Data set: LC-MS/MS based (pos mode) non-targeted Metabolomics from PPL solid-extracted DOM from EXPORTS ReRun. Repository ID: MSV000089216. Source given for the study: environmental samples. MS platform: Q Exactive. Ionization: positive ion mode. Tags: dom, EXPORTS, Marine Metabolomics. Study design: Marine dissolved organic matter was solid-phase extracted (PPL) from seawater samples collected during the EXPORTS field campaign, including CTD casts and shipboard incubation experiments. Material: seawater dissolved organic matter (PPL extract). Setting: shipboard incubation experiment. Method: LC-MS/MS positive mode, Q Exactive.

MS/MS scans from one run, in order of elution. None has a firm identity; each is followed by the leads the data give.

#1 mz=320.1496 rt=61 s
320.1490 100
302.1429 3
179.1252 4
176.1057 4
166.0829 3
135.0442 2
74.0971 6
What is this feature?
Best ion formula, uncertain: C17H22NO5+. Another ion of the same compound would help confirm this.

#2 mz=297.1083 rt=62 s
297.1068 100 precursor
283.0281 25
279.1339 44
279.0972 65 C13H15N2O5+ loss of H2O
261.1220 15
261.0862 32
252.0871 14 C12H14NO5+ loss of CH3NO
251.1027 41 C12H15N2O4+ loss of CH2O2
237.1217 15
233.0912 22
193.9877 17
190.0860 13 C11H12NO2+ loss of C2H5NO4
166.0867 15 C9H12NO2+ loss of C4H5NO4
164.0704 13 C9H10NO2+ loss of C4H7NO4
136.0758 12 C8H10NO+ loss of C5H7NO5
82.9451 19
64.0164 13
60.0709 13
Annotation?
Ion C13H17N2O6+, likely [M+H]+ of C13H16N2O6; structure open.
Possible structures for C13H16N2O6 [M+H]+ (probability): Cc1ncc(CO)c(C=NC(CCC(=O)O)C(=O)O)c1O: 10%; none of these: 90%

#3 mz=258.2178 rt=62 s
258.2173 62 precursor
241.1907 44 C13H25N2O2+ loss of NH3
241.1644 4
240.2075 4
240.1611 4
240.1360 3
227.1756 4
211.9534 13
194.0803 5
145.1335 51 C7H17N2O+ loss of C6H11NO
128.1072 100 C7H14NO+ loss of C6H14N2O
114.1280 5 C7H16N+ loss of C6H12N2O2
114.0916 36 C6H12NO+ loss of C7H16N2O
96.0809 4 C6H10N+ loss of C7H18N2O2
71.0860 4 C5H11+ loss of C8H17N3O2
69.0702 4 C5H9+ loss of C8H19N3O2
58.0294 6 C2H4NO+
Best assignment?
[M+H]+ of C13H27N3O2; best candidate, uncertain: 6-amino-N-[6-(methylamino)-6-oxohexyl]hexanamide, CNC(=O)CCCCCNC(=O)CCCCCN.
Possible structures for C13H27N3O2 [M+H]+ (probability): 6-amino-N-[6-(methylamino)-6-oxohexyl]hexanamide, CNC(=O)CCCCCNC(=O)CCCCCN: 57%; none of these: 43%

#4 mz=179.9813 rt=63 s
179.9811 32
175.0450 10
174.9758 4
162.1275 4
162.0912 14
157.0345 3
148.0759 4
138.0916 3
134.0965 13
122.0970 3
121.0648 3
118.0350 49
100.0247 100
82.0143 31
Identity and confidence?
Mass differences fit SO3 to 100.0247. No formula scored well. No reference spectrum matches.

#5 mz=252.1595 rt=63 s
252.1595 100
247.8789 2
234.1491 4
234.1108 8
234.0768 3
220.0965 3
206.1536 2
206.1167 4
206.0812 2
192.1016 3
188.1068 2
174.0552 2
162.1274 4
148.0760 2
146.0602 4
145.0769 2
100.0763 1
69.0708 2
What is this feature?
The ion is C14H22NO3+.

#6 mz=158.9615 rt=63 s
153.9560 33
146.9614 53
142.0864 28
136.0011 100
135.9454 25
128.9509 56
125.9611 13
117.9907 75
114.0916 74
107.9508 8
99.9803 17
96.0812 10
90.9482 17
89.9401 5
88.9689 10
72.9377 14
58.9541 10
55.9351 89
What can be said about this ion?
Likely inorganic or metal-containing ion.

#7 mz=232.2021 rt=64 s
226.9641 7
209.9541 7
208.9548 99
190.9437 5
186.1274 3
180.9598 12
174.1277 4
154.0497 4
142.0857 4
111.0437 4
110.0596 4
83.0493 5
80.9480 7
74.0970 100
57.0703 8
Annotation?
Best ion formula, uncertain: C11H26N3O2+. Another ion of the same compound would help confirm this.

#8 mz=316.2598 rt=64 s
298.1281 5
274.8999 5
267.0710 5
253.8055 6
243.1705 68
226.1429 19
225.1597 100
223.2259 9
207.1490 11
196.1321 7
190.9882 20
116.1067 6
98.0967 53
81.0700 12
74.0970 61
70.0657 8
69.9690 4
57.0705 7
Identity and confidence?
Fragments with one fitting formula: 98.0967 C6H12N+, 81.0700 C6H9+, 74.0970 C4H12N+, 70.0657 C4H8N+, 57.0705 C4H9+. Tentative formulas, best first: C16H34N3O3+ (score 0.21, explains 44%). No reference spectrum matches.

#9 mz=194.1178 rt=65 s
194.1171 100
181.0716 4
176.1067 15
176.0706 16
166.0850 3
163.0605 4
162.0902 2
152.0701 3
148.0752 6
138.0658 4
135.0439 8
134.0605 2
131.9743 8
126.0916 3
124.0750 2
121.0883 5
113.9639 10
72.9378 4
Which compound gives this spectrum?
Best ion formula, uncertain: C11H16NO2+.

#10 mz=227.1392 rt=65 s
227.1386 45 precursor
210.1133 11 C11H16NO3+ loss of NH3
209.1652 16
209.1281 8 C11H17N2O2+ loss of H2O
182.1171 4 C10H16NO2+ loss of CH3NO
181.0988 5
180.9589 6
169.0857 6 C9H13O3+ loss of C2H6N2
166.1216 3
128.0703 5 C6H10NO2+ loss of C5H9NO
111.0442 4
109.0648 13 C7H9O+ loss of C4H10N2O2
100.1125 100 C6H14N+ loss of C5H5NO3
100.0759 8 C5H10NO+ loss of C6H9NO2
83.0857 5 C6H11+ loss of C5H8N2O3
81.0704 3
59.0609 6 C2H7N2+ loss of C9H12O3
55.0549 4 C4H7+ loss of C7H12N2O3
Annotation?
Ion C11H19N2O3+, likely [M+H]+ of C11H18N2O3; structure open.

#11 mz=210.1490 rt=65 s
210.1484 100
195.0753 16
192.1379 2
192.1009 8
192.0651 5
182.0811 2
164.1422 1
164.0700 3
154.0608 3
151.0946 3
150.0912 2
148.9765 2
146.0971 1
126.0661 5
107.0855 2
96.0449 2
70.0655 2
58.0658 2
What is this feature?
Best ion formula, uncertain: C12H20NO2+.

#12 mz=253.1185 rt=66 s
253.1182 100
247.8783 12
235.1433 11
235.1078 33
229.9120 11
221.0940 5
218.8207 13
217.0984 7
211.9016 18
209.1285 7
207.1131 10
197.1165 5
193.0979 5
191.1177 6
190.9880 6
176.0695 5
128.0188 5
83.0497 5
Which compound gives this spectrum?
The ion is C12H17N2O4+.

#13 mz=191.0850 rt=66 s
191.0840 100 precursor
167.9773 10
167.9518 5
149.9399 5
145.1006 4
145.0759 5
145.0644 5
139.9827 6
135.9590 4
121.1009 4
117.0701 5
107.0853 5
105.0484 38 C3H9N2S+ loss of C4H6O2
91.0548 8 C7H7+ loss of H8N2O2S
88.0221 17 C3H6NS+ loss of C4H9NO2
87.0444 28 C4H7O2+ loss of C3H8N2S
84.9610 4
71.0610 100 C3H7N2+ loss of C4H8O2S
Annotation?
Best ion formula, uncertain: C7H15N2O2S+. This spectrum alone may not be enough to confirm it.

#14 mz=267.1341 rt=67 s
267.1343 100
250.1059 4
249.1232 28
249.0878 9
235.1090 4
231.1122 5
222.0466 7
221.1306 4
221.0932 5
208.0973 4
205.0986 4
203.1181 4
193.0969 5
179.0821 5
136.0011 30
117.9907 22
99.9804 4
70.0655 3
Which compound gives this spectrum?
Best ion formula, uncertain: C13H19N2O4+. This scan alone may not settle the call.

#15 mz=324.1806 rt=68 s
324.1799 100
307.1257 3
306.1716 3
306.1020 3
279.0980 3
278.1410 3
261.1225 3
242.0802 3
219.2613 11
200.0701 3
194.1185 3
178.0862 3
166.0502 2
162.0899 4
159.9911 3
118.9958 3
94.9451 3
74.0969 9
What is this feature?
Best ion formula, uncertain: C17H26NO5+. Another ion of the same compound would help confirm this.

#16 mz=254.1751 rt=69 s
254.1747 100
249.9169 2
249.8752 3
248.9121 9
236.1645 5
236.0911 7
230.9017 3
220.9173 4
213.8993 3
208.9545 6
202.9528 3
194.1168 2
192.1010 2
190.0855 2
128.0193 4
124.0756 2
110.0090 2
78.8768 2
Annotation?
The ion is C14H24NO3+. This scan alone may not settle the call.

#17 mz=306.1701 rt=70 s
306.1693 100 precursor
288.1603 4 C17H22NO3+ loss of H2O
288.1270 3
288.0896 2
274.1457 4
262.1801 3 C16H24NO2+ loss of CO2
262.1487 2
198.8193 2
96.0810 4 C6H10N+
74.0968 7 C4H12N+
Identity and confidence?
Ion C17H24NO4+, likely [M+H]+ of C17H23NO4; structure open.
Possible structures for C17H23NO4 [M+H]+ (probability): CCCCN1C(=O)CCC(C(=O)O)C1c1ccc(OC)cc1: 10%; none of these: 90%

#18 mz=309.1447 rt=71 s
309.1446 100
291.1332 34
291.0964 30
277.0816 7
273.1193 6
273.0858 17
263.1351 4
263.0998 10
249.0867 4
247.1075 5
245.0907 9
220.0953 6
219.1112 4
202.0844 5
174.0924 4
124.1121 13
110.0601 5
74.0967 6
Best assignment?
Best ion formula, uncertain: C15H21N2O5+. This spectrum alone may not be enough to confirm it.

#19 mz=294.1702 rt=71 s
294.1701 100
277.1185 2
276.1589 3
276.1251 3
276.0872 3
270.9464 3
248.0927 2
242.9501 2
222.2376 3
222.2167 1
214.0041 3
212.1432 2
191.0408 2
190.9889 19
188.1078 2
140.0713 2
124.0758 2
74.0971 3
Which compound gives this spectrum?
Best ion formula, uncertain: C16H24NO4+. This scan alone may not settle the call.

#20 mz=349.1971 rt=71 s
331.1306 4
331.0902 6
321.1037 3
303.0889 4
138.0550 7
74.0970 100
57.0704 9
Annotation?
Tentative formulas, best first: C15H29N2O7+ (score 0.60, explains 56%). Under C15H29N2O7+: main product ions: 138.0550 C7H8NO2+, 74.0970 C4H12N+, 57.0704 C4H9+. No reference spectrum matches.

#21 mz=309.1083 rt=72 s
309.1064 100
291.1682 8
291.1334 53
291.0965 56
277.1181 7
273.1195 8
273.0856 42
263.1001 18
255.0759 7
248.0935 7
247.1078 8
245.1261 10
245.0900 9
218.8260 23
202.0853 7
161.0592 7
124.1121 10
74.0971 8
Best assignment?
Fragments with one fitting formula: 124.1121 C8H14N+. No formula scored well. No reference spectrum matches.

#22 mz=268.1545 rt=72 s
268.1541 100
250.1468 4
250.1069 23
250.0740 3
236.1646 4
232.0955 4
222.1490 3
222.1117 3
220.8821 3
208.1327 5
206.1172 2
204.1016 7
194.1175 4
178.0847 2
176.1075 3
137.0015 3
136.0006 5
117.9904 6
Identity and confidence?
The ion is C14H22NO4+. This scan alone may not settle the call.

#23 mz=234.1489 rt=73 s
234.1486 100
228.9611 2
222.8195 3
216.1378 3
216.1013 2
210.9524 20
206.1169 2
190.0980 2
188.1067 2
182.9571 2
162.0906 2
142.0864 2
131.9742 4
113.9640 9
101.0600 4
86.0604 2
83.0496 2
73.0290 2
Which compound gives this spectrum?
Best ion formula, uncertain: C14H20NO2+. This scan alone may not settle the call.

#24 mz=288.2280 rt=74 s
256.2018 52 C13H26N3O2+ loss of CH4O
239.1752 18 C13H23N2O2+ loss of CH7NO
227.1756 8 C12H23N2O2+ loss of C2H7NO
221.1648 4
209.1645 3
143.1179 16 C7H15N2O+ loss of C7H15NO2
131.1180 10 C6H15N2O+ loss of C8H15NO2
128.0708 5 C6H10NO2+ loss of C8H20N2O
126.0915 19 C7H12NO+ loss of C7H18N2O2
114.0916 14 C6H12NO+ loss of C8H18N2O2
112.1123 100 C7H14N+ loss of C7H16N2O3
100.1124 20 C6H14N+ loss of C8H16N2O3
98.0968 21 C6H12N+ loss of C8H18N2O3
96.0813 3
58.0658 8 C3H8N+
What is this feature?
Best ion formula, uncertain: C14H30N3O3+.

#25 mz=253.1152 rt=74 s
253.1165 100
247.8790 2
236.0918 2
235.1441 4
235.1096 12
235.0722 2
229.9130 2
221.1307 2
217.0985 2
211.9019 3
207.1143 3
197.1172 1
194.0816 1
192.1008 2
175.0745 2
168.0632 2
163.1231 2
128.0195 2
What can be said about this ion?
Best ion formula, uncertain: C10H18N2NaO4+. Another ion of the same compound would help confirm this.
